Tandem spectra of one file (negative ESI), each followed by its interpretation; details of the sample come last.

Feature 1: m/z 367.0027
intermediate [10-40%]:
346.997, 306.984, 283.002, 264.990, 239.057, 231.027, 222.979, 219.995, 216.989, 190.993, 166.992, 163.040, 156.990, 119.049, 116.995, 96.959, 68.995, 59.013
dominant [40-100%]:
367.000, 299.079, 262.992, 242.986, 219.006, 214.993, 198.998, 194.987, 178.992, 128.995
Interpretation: Mass differences fit HF to 346.997. tR 347 s. CE 40.

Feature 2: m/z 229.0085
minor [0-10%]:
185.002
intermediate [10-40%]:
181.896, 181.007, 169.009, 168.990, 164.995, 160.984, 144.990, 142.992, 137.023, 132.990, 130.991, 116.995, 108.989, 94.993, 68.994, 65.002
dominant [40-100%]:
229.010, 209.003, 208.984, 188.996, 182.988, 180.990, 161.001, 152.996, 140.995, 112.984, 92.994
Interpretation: Ion formula probably C7H5N2O7-. This ion alone may not settle the call. The spectrum may be mixed. tR 346 s. CE 40.

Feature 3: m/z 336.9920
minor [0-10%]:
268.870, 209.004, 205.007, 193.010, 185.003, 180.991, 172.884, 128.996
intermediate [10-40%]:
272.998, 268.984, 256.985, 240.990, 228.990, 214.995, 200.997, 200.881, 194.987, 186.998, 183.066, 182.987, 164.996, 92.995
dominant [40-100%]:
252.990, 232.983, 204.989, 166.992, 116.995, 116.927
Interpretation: Ion formula probably C8H5F7NaO5-. This ion alone may not settle the call. The spectrum may be mixed. tR 344 s. CE 40.
Fragment ions: m/z 209.004 C5H3F6O2-; m/z 272.998 C6H4F7O4- (C2HNaO lost)

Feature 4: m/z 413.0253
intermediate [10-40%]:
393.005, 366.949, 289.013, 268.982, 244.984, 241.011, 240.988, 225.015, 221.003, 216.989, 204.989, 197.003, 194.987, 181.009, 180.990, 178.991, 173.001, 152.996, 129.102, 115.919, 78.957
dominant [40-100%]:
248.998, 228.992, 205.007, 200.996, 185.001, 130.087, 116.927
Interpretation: Likely metal adduct ion. The spectrum may be mixed. tR 345 s. CE 40.

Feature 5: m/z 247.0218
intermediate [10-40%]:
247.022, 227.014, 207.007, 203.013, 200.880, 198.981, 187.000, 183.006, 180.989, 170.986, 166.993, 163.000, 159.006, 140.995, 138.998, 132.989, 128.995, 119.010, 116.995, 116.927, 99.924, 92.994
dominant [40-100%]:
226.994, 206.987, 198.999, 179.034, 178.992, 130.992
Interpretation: Ion formula probably C8H5F6O2-. The spectrum may be mixed. tR 344 s. CE 40.
Fragment ions: m/z 92.994 C3F3-; m/z 116.995 C5F3-; m/z 119.010 C5H2F3-; m/z 132.989 C5F3O-; m/z 138.998 C2HF6-; m/z 163.000 C6H2F3O2- (C2H3F3 lost); m/z 170.986 C5F5O- (C3H5FO lost); m/z 183.006 C6H3F4O2- (C2H2F2 lost); m/z 198.981 C6F5O2- (C2H5F lost); m/z 198.999 C7HF6- (CH4O2 lost); m/z 203.013 C6H4F5O2- (C2HF lost); m/z 206.987 C5HF6O2- (C3H4 lost); m/z 227.014 C8H4F5O2- (HF lost)

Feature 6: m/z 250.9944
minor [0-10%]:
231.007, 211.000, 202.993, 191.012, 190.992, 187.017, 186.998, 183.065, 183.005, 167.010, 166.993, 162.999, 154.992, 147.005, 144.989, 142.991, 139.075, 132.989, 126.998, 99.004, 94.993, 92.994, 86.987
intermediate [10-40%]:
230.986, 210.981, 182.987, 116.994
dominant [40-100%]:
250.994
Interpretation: Ion formula probably C7H2F7O2-. tR 343 s. CE 40.
Fragment ions: m/z 86.987 C3FO2-; m/z 92.994 C3F3-; m/z 99.004 C5HF2-; m/z 116.994 C5F3-; m/z 132.989 C5F3O-; m/z 142.991 C4F5-; m/z 162.999 C4HF6- (C3HFO2 lost); m/z 166.993 C3HF6O- (C4HFO lost); m/z 190.992 C5HF6O- (C2HFO lost); m/z 230.986 C7HF6O2- (HF lost); m/z 250.994 precursor

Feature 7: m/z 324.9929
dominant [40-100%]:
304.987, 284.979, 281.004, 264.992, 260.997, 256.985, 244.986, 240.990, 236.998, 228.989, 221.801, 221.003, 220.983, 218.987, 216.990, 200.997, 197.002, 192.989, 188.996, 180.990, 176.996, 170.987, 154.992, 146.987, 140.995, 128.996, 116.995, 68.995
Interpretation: Ion formula probably C7H5F7NaO5-. This ion alone may not settle the call. The spectrum may be mixed. tR 348 s. CE 40.
Fragment ions: m/z 180.990 C6HF4O2-; m/z 188.996 C5H2F5O2-; m/z 197.002 C4H3F6O2-; m/z 200.997 C6H2F5O2-; m/z 228.989 C5H3F5NaO3- (C2H2F2O2 lost); m/z 240.990 C6H3F5NaO3- (CH2F2O2 lost); m/z 256.985 C6H3F5NaO4- (CH2F2O lost); m/z 260.997 C6H4F6NaO3- (CHFO2 lost); m/z 281.004 C6H5F7NaO3- (CO2 lost); m/z 304.987 C7H4F6NaO5- (HF lost)

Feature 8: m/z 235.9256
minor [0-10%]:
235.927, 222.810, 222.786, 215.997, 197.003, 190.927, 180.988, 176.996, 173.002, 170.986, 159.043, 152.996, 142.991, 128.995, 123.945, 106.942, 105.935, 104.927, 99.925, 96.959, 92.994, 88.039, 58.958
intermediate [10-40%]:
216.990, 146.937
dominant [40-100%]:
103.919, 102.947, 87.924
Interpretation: Likely inorganic or metal-containing ion. tR 346 s. CE 40.

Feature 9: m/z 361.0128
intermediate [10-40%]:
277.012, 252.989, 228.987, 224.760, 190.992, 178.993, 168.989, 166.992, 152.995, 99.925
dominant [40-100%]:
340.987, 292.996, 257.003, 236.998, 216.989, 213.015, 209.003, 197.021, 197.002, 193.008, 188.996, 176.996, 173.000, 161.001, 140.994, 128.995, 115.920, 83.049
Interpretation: Formula candidates: C14H14ClO7S- 0.14. tR 346 s. CE 40.

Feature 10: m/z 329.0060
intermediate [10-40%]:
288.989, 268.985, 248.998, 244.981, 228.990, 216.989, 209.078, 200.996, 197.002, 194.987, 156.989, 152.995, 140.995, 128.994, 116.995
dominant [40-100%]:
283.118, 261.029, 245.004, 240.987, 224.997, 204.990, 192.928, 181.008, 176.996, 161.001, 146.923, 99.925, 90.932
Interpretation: Mass differences fit C2H4O2 to 268.985. The spectrum may be mixed. tR 344 s. CE 40.

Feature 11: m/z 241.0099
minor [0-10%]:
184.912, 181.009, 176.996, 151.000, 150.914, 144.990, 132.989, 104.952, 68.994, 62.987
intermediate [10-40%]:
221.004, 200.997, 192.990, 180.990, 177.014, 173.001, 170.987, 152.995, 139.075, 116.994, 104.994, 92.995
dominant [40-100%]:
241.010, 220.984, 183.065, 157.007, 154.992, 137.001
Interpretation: Composition C6H4F7O2-; not identified further. tR 346 s. CE 40.
Fragment ions: m/z 62.987 CFO2-; m/z 68.994 CF3-; m/z 92.995 C3F3-; m/z 104.994 C4F3-; m/z 116.994 C5F3-; m/z 137.001 C5HF4-; m/z 152.995 C5HF4O- (CH3F3O lost); m/z 154.992 C5F5- (CH4F2O2 lost); m/z 157.007 C5H2F5- (CH2F2O2 lost); m/z 177.014 C5H3F6- (CHFO2 lost); m/z 181.009 C4H3F6O- (C2HFO lost); m/z 192.990 C5F7- (CH4O2 lost); m/z 221.004 C6H3F6O2- (HF lost); m/z 241.010 precursor

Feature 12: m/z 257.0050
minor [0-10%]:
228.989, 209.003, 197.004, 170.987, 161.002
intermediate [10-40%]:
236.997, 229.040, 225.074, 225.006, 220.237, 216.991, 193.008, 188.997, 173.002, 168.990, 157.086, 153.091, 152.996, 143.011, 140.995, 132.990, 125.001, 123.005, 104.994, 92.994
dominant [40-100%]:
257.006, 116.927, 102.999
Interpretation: Ion formula probably C6H4F7O3-. A better scan would help confirm this. tR 343 s. CE 40.
Fragment ions: m/z 92.994 C3F3-; m/z 102.999 C4HF2O-; m/z 104.994 C4F3-; m/z 123.005 C4H2F3O-; m/z 132.990 C5F3O-; m/z 143.011 C4H3F4O-; m/z 152.996 C5HF4O-; m/z 161.002 C4H2F5O- (C2H2F2O2 lost); m/z 173.002 C5H2F5O- (CH2F2O2 lost); m/z 188.997 C5H2F5O2- (CH2F2O lost); m/z 193.008 C5H3F6O- (CHFO2 lost); m/z 197.004 C4H3F6O2- (C2HFO lost); m/z 209.003 C5H3F6O2- (CHFO lost); m/z 236.997 C6H3F6O3- (HF lost); m/z 257.006 precursor

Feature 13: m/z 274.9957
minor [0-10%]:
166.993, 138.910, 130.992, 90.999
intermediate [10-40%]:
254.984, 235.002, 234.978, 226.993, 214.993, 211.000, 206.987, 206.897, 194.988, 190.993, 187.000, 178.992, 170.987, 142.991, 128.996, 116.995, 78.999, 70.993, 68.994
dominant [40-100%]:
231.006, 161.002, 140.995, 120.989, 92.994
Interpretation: Mass differences fit CO2 to 231.006, CH4S to 226.993. tR 345 s. CE 40.

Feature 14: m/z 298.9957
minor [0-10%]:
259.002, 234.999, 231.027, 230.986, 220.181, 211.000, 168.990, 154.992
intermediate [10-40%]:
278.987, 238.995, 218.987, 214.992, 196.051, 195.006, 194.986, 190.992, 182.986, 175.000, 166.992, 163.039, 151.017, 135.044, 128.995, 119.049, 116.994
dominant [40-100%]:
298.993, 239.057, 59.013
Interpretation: Not annotated. The spectrum may be mixed. tR 347 s. CE 40.

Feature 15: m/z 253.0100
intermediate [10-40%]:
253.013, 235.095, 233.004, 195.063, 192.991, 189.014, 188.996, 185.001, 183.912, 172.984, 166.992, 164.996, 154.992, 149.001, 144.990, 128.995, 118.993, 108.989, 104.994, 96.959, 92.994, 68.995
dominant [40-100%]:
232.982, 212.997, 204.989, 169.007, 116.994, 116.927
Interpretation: Composition C7H4F7O2-; not identified further. The spectrum may be mixed. tR 344 s. CE 40.
Fragment ions: m/z 68.995 CF3-; m/z 92.994 C3F3-; m/z 104.994 C4F3-; m/z 108.989 C3F3O-; m/z 116.994 C5F3-; m/z 149.001 C6HF4-; m/z 154.992 C5F5- (C2H4F2O2 lost); m/z 164.996 C6HF4O- (CH3F3O lost); m/z 169.007 C6H2F5- (CH2F2O2 lost); m/z 172.984 C2F7O- (C5H4O lost); m/z 185.001 C6H2F5O- (CH2F2O lost); m/z 188.996 C5H2F5O2- (C2H2F2 lost); m/z 189.014 C6H3F6- (CHFO2 lost); m/z 204.989 C6F7- (CH4O2 lost); m/z 233.004 C7H3F6O2- (HF lost)

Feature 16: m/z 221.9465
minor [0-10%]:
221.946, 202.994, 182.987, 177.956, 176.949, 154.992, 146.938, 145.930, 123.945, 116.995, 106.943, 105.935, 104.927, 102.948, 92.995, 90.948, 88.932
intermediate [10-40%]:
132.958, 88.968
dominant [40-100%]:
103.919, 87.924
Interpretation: Likely inorganic or metal-containing ion. tR 343 s. CE 40.

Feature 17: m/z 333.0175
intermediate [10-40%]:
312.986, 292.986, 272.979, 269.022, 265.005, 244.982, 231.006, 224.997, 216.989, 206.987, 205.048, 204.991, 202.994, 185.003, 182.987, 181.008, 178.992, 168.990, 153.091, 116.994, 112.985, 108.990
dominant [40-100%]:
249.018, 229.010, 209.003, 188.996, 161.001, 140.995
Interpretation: Probably not a sample metabolite as such: cobalt adduct ion, CoC7H18N2O7S-. tR 347 s. CE 40.

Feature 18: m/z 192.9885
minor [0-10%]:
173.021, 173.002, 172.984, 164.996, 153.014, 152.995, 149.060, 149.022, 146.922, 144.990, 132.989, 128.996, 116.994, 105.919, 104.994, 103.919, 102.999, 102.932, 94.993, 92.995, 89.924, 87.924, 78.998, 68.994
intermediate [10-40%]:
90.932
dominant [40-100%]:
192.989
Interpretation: Composition C5F7-; not identified further. This ion alone may not settle the call. tR 346 s. CE 40.

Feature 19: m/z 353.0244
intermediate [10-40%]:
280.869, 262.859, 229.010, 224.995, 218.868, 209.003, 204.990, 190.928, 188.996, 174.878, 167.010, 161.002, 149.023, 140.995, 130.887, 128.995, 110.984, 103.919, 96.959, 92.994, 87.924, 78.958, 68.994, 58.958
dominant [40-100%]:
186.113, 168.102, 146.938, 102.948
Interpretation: Likely metal adduct ion. The spectrum may be mixed. tR 343 s. CE 40.

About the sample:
Sample origin: Edwardsiella tarda
Instrument: Agilent 6470A
Sample metadata: medium: M9 minimal medium; time: 5 h; material: Bacterial cells; treatment: control (no arginine); strain: ATCC 15947; sample source: Wild-type
Data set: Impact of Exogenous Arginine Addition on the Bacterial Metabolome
